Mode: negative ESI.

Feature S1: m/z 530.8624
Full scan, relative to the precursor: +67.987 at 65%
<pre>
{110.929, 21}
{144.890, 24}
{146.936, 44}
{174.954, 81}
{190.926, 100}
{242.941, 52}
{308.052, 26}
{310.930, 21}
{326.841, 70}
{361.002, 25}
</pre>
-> Likely inorganic or metal-containing ion. (p = 0.80). It comes off at 5.6 min. Energy setting: 25.

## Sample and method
Sample origin: Mus musculus
Acquired on: Thermo Q Exactive Plus Orbitrap
Method: negative mode, reversed phase C18
Treatment: normal diet
Genotype: wild type
Material: liver
Time: 16 weeks
Run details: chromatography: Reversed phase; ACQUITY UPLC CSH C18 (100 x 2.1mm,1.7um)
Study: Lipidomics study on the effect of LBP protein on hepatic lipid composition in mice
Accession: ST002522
